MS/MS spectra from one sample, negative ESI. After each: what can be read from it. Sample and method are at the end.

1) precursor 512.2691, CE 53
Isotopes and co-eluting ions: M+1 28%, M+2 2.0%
1. Mz 57.034 Int 3.3
2. Mz 69.035 Int 5.5 (C4H5O-)
3. Mz 79.958 Int 86.4
4. Mz 80.966 Int 10.2 (HO3S-)
5. Mz 81.954 Int 54.3
6. Mz 81.962 Int 7.2
7. Mz 82.961 Int 10.1
8. Mz 91.989 Int 4.3
9. Mz 91.994 Int 3.3
10. Mz 95.051 Int 3.1
11. Mz 96.961 Int 3.6
12. Mz 106.982 Int 7.6
13. Mz 108.978 Int 7.6 (CHO6-)
14. Mz 124.009 Int 5.6
15. Mz 343.264 Int 8.5 (C23H35O2-)
16. Mz 363.293 Int 4.7
17. Mz 407.281 Int 100.0 (C24H39O5-)
Which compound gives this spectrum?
Best ion formula, uncertain: C26H42NO7S-. Class: Steroids and steroid derivatives. tR 261 s.
Possible structures for C26H43NO7S [M-H]- (probability): CC(CCC(=O)O)C1CCC2C3C(O)CC4CC(OC(=O)NS(C)=O)CCC4(C)C3CC(O)C12C (in silico) 13%; something else 87%

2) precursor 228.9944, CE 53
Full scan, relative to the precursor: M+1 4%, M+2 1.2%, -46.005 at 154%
1. Mz 50.042 Int 12.7
2. Mz 60.064 Int 11.0
3. Mz 68.993 Int 17.5
4. Mz 68.996 Int 100.0 (CF3-)
5. Mz 91.993 Int 14.5
6. Mz 107.052 Int 17.8
Annotation?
Composition C4H3F6O4-; not identified further. Class: Organooxygen compounds. This scan alone may not settle the call. tR 278 s.

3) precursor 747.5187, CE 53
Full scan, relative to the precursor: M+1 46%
1. Mz 70.919 Int 3.3
2. Mz 78.960 Int 100.0 (O3P-)
3. Mz 91.990 Int 3.8
4. Mz 103.046 Int 3.3
5. Mz 125.831 Int 3.0
6. Mz 152.998 Int 4.4
7. Mz 220.882 Int 3.6
8. Mz 236.892 Int 3.5
9. Mz 240.941 Int 3.3
10. Mz 255.233 Int 6.8 (C16H31O2-)
11. Mz 256.237 Int 5.3
12. Mz 281.249 Int 12.3 (C18H33O2-)
13. Mz 282.251 Int 6.2
14. Mz 304.763 Int 3.1
What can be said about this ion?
Likely the lipid PA 36:1 (C39H75O8P, [M+HCOO]-). This scan alone may not settle the call. tR 271 s.

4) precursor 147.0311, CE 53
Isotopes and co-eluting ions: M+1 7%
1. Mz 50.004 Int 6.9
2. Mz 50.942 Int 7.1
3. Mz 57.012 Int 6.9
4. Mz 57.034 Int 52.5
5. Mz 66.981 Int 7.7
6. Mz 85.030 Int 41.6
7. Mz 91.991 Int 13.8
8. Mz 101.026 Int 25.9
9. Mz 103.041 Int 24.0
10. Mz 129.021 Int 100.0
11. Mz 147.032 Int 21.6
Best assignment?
Neutral losses: H2O to 129.021, CO2 to 103.041, CH2O2 to 101.026. Small ions: 57.034 C3H5O-. tR 267 s.

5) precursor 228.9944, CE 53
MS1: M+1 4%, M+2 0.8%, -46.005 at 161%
1. Mz 68.996 Int 100.0 (CF3-)
2. Mz 69.999 Int 33.2
3. Mz 78.985 Int 3.2
4. Mz 83.057 Int 3.3
5. Mz 91.989 Int 4.4
6. Mz 91.994 Int 3.8
7. Mz 112.987 Int 11.1
8. Mz 113.990 Int 13.0
9. Mz 183.993 Int 5.7
Which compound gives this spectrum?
Composition C4H3F6O4-; not identified further. Class: Organooxygen compounds. This scan alone may not settle the call. tR 254 s.

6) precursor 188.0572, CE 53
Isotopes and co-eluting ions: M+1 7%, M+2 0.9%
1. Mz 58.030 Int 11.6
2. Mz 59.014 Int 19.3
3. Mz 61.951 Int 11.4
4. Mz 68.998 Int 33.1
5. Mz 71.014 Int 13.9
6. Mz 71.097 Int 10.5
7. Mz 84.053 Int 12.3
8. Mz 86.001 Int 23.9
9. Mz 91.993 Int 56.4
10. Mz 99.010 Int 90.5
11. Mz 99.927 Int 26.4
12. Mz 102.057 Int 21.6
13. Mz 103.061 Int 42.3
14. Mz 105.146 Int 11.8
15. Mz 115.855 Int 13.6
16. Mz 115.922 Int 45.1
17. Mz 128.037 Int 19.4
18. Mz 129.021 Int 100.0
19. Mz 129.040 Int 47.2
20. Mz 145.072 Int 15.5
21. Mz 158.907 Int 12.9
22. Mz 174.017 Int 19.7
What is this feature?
Neutral losses: C2H4O2 to 128.037, C3H2O3 to 102.057, C5H7NO3 to 59.014. Small ions: 71.014 C3H3O2-, 59.014 C2H3O2-, 58.030 C2H4NO-. tR 206 s.

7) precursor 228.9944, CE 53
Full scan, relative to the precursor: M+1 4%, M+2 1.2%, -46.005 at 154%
1. Mz 68.996 Int 100.0 (CF3-)
2. Mz 69.999 Int 26.5
3. Mz 91.989 Int 4.3
4. Mz 112.987 Int 13.4
5. Mz 113.990 Int 13.6
6. Mz 132.101 Int 3.3
7. Mz 183.993 Int 5.4
What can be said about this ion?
Composition C4H3F6O4-; not identified further. Class: Organooxygen compounds. This scan alone may not settle the call. tR 277 s.

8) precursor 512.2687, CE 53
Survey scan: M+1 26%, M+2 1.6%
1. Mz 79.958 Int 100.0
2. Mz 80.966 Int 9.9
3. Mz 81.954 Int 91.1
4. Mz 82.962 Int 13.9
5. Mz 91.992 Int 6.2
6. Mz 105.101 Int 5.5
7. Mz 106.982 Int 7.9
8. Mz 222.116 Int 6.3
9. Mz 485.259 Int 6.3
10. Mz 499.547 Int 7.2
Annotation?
Likely formula C26H43NO7S ([M-H]-, ion C26H42NO7S-). Much of the strong signal is not assigned to this ion. tR 248 s.

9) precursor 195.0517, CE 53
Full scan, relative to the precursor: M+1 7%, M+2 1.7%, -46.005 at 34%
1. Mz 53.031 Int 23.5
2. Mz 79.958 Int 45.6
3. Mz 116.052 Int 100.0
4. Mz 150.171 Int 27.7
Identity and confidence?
Best ion formula, uncertain: C6H11O7-. This scan alone may not settle the call. Much of the strong signal is not assigned to this ion. tR 212 s.

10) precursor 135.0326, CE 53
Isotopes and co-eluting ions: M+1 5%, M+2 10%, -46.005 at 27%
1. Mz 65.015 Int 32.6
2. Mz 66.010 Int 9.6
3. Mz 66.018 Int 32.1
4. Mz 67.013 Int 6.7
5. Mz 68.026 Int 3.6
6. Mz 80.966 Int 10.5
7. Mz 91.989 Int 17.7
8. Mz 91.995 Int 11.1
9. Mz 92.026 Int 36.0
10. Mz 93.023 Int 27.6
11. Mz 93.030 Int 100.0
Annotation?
Best ion formula, uncertain: C5H3N4O-. Much of the strong signal is not assigned to this ion. tR 267 s.

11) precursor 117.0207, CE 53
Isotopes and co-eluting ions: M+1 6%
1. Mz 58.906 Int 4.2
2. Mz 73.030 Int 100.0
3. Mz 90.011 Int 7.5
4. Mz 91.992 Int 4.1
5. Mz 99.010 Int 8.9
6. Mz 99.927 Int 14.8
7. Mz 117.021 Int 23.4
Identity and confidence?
Best ion formula, uncertain: C5HN4-. This ion alone may not settle the call. tR 270 s.

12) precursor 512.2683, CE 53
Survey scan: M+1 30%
1. Mz 79.958 Int 100.0
2. Mz 80.966 Int 15.4 (HO3S-)
3. Mz 81.954 Int 17.4
4. Mz 91.990 Int 4.8
5. Mz 106.982 Int 7.5
6. Mz 124.009 Int 3.2
7. Mz 394.245 Int 3.2
Which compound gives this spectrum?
Likely formula C26H43NO7S ([M-H]-, ion C26H42NO7S-). Class: Steroids and steroid derivatives. tR 225 s.
Possible structures for C26H43NO7S [M-H]- (probability): CC(C=CC(=O)NCCS(=O)(=O)O)C1CCC2C3C(O)C(O)C4CC(O)CCC4(C)C3CCC12C 15%; CC(CCC(=O)NCCS(=O)(=O)O)C1CCC2C3C(O)C=C4CC(O)CCC4(C)C3CC(O)C12C (in silico) 3%; something else 82%

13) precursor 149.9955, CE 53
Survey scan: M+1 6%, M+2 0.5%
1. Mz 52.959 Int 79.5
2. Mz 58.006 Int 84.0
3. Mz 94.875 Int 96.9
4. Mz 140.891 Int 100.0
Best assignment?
Reads as inorganic or metal-containing ion. tR 229 s.

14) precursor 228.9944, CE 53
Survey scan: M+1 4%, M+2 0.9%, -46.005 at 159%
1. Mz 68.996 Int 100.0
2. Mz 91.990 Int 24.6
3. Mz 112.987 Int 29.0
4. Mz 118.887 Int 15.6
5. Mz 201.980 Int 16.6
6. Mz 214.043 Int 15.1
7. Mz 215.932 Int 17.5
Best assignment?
Composition C4H3F6O4-; not identified further. This scan alone may not settle the call. tR 238 s.

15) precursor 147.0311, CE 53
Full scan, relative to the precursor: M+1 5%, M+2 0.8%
1. Mz 54.023 Int 5.0
2. Mz 59.014 Int 76.7 (C2H3O2- (C3H4O3 lost))
3. Mz 71.014 Int 100.0 (C3H3O2- (C2H4O3 lost))
4. Mz 72.994 Int 6.0 (C2HO3- (C3H6O2 lost))
5. Mz 89.025 Int 8.4 (C3H5O3- (C2H2O2 lost))
6. Mz 91.994 Int 6.3
Annotation?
Best ion formula, uncertain: C5H7O5-. tR 280 s.

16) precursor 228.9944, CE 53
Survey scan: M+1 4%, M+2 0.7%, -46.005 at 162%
1. Mz 68.996 Int 100.0 (CF3-)
2. Mz 69.999 Int 30.7
3. Mz 91.989 Int 6.6
4. Mz 112.987 Int 17.4
5. Mz 113.990 Int 20.5
6. Mz 189.131 Int 4.0
7. Mz 219.199 Int 4.0
What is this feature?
Composition C4H3F6O4-; not identified further. Class: Organooxygen compounds. This scan alone may not settle the call. tR 231 s.

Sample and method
Mass spectrometer: Thermo Q Exactive Orbitrap
Study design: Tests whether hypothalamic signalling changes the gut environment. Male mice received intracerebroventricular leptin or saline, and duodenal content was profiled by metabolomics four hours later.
Run type: pooled QC
Run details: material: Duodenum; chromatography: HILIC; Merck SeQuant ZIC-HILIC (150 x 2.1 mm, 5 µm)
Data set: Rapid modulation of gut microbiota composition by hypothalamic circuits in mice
